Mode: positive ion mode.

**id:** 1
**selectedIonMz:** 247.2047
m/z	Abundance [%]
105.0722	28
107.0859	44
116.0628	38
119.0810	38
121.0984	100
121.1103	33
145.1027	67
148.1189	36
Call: Ion formula C17H27O+; adduct and structure open. This scan alone may not settle the call. Much of the strong signal is not assigned to this ion. RT = 1.1 min CE 20.

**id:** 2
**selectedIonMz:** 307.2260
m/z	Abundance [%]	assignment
104.0389	9
105.0689	49	C8H9+
106.0695	36
107.0856	100	C8H11+
109.1020	60	C8H13+
110.1055	16
116.0639	13
117.0727	16
119.0828	14
120.0943	19	C9H12+•
121.1017	67
122.1023	42
134.1031	14
135.1167	23
137.1355	26
171.8827	53
186.1468	10
265.2153	11	C17H29O2+ (C2H2O lost)
Call: Tentative composition C19H31O3+. RT = 1.1 min CE 20.
Chance of each structure for C19H30O3 [M+H]+: Oxandrolone, CC12COC(=O)CC1CCC1C2CCC2(C)C1CCC2(C)O 0.23 | CC1(O)CCCC2(C)C1CCC13CC(CCC12)C(C(=O)O)C3 0.03 | something else 0.74

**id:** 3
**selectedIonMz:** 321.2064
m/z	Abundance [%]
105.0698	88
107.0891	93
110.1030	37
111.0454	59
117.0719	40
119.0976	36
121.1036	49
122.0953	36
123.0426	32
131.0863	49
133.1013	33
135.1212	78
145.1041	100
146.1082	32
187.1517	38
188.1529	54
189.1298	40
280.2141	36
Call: Tentative composition C19H29O4+. Much of the strong signal is not assigned to this ion. RT = 1.1 min CE 20.

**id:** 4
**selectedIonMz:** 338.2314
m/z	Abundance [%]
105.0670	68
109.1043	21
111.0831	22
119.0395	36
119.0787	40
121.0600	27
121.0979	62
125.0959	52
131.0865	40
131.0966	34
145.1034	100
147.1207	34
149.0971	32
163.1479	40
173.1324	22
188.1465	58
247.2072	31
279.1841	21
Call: Tentative composition C19H32NO4+. Much of the strong signal is not assigned to this ion. RT = 1.1 min CE 20.

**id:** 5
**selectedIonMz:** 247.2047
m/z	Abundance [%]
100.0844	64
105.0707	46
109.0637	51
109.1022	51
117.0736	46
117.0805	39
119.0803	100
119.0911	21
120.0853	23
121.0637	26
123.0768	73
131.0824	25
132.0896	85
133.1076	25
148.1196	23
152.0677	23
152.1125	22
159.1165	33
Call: Ion formula C17H27O+; adduct and structure open. This scan alone may not settle the call. Much of the strong signal is not assigned to this ion. RT = 1.1 min CE 20.

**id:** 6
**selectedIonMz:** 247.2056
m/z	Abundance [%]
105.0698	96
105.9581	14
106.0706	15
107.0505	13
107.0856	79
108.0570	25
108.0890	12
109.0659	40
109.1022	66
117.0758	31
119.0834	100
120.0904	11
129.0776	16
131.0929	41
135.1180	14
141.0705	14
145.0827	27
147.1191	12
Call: Tentative composition C17H27O+. RT = 1.1 min CE 20.

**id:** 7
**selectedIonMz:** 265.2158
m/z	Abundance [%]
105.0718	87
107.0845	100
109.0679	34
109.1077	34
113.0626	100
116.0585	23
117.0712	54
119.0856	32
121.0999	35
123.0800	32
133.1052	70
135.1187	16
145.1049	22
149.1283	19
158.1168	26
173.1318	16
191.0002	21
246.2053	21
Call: Tentative composition C17H29O2+. Much of the strong signal is not assigned to this ion. RT = 1.1 min CE 20.

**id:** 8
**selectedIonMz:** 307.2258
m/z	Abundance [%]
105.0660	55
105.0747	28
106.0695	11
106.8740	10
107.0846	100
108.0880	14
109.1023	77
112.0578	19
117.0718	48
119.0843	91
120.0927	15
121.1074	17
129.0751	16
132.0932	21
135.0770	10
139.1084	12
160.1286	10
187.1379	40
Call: Tentative composition C19H31O3+. RT = 1.1 min CE 20.

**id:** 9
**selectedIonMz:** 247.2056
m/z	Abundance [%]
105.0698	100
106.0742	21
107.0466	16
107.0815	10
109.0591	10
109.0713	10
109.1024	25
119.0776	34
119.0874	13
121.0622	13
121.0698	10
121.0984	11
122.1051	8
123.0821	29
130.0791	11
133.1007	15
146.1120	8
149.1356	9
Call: Tentative composition C17H27O+. Much of the strong signal is not assigned to this ion. RT = 1.1 min CE 20.

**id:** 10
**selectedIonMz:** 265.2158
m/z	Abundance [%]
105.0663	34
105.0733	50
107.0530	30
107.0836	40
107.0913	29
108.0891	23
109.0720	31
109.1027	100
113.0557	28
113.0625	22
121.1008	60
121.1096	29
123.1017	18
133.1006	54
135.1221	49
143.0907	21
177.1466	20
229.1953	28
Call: Tentative composition C17H29O2+. Much of the strong signal is not assigned to this ion. RT = 1.1 min CE 20.

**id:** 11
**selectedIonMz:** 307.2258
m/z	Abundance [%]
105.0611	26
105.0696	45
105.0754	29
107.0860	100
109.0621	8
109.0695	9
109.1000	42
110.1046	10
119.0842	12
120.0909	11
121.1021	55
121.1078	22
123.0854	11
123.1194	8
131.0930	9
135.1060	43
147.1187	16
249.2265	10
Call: Tentative composition C19H31O3+. RT = 1.1 min CE 20.

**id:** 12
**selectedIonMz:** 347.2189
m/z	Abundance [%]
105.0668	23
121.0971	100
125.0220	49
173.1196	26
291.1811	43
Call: Not annotated. RT = 1.1 min CE 20.

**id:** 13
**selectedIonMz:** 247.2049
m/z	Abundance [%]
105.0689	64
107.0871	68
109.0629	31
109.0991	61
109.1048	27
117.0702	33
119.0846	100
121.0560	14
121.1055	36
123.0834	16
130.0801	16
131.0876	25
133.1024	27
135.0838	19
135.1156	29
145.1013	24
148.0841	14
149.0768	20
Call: Ion formula C17H27O+; adduct and structure open. Much of the strong signal is not assigned to this ion. RT = 1.1 min CE 20.

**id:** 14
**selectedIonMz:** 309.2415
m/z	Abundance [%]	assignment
105.0690	29	C8H9+
106.0726	4
107.0855	100	C8H11+
108.0932	5
109.1015	47	C8H13+
110.1052	10
119.0865	11	C9H11+
120.0921	5
121.1029	81
122.1001	4
123.1144	7
133.0995	7
135.1163	29
136.1253	4
147.1199	6
149.1344	14
175.1551	6
187.1285	3
Call: Tentative composition C19H33O3+. Another ion of the same compound would help confirm this. RT = 1.1 min CE 20.

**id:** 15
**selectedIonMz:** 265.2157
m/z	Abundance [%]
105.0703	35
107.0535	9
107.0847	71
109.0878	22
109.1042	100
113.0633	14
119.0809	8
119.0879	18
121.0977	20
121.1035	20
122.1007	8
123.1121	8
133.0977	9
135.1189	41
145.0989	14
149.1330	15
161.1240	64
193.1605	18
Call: Tentative composition C17H29O2+. Much of the strong signal is not assigned to this ion. RT = 1.1 min CE 20.

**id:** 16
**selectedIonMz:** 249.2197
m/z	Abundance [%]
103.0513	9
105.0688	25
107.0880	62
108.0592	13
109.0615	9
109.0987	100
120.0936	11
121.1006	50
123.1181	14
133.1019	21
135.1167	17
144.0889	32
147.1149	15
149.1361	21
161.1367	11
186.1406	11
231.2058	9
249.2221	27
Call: Ion formula C17H29O+; adduct and structure open. This scan alone may not settle the call. Much of the strong signal is not assigned to this ion. RT = 1.1 min CE 20.

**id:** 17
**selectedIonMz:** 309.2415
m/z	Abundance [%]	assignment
103.0336	5
105.0707	52	C8H9+
107.0856	100	C8H11+
108.0892	14
109.1010	77	C8H13+
110.0603	10
110.1005	8
119.0844	10	C9H11+
119.0910	5
121.1021	45
123.1211	7
131.0865	10	C10H11+
133.0981	5
133.1032	12
135.1140	36
147.1091	8
147.1213	4
149.1345	19
Call: Tentative composition C19H33O3+. Another ion of the same compound would help confirm this. RT = 1.1 min CE 20.

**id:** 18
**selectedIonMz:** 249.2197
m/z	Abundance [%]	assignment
105.0701	51	C8H9+
106.0783	13	C8H10+•
107.0844	85	C8H11+
108.0883	19
109.0666	21
109.0988	100
109.1062	28
110.1043	20
111.0780	12
117.0714	10
119.0864	41	C9H11+
121.1028	21
121.1099	11
124.0952	9
124.1251	22
135.1179	31
149.1382	15
175.1480	26	C13H19+ (C4H10O lost)
Call: Ion formula C17H29O+; adduct and structure open. This scan alone may not settle the call. RT = 1.1 min CE 20.

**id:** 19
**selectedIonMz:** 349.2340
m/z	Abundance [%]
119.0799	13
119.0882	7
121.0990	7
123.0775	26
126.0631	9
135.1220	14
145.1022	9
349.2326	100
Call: Tentative composition C19H34NaO4+. RT = 1.2 min CE 20.

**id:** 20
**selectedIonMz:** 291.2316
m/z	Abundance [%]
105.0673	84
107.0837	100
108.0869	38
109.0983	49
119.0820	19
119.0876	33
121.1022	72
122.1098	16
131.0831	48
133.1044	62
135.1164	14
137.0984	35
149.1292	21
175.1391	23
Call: Tentative composition C19H31O2+. This scan alone may not settle the call. Much of the strong signal is not assigned to this ion. RT = 1.2 min CE 20.

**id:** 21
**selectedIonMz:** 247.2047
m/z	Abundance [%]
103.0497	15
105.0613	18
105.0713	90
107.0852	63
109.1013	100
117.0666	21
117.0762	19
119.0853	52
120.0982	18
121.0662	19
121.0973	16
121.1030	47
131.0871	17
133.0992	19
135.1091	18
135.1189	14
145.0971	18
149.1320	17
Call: Ion formula C17H27O+; adduct and structure open. This scan alone may not settle the call. RT = 1.2 min CE 20.

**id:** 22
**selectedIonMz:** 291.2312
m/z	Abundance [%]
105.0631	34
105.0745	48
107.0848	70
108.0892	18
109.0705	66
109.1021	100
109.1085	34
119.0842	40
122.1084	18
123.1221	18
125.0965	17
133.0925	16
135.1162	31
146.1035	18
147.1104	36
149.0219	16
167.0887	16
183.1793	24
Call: Tentative composition C19H31O2+. Much of the strong signal is not assigned to this ion. RT = 1.2 min CE 20.

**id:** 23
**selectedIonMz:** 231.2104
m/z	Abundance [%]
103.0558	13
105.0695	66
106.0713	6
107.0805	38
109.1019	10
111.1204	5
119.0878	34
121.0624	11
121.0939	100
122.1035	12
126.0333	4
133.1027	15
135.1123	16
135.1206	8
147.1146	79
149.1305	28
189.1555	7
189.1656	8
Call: Tentative composition C17H27+. Much of the strong signal is not assigned to this ion. RT = 1.2 min CE 20.

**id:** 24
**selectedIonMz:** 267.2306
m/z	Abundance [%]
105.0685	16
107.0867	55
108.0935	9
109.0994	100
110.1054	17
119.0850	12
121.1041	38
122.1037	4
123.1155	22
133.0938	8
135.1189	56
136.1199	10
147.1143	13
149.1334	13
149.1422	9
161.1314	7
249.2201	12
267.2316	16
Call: Tentative composition C17H31O2+. Another ion of the same compound would help confirm this. Much of the strong signal is not assigned to this ion. RT = 1.2 min CE 20.

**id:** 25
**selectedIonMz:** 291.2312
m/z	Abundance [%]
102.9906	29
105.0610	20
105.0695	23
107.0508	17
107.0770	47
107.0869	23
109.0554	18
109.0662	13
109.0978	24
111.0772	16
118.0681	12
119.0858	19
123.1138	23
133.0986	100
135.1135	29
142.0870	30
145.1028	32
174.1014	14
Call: Tentative composition C19H31O2+. Much of the strong signal is not assigned to this ion. RT = 1.2 min CE 20.

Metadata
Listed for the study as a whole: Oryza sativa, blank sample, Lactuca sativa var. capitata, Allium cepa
Acquired on: Waters Xevo G2 Q-Tof
Sample: organism: Persea americana; tissue: seed
Project: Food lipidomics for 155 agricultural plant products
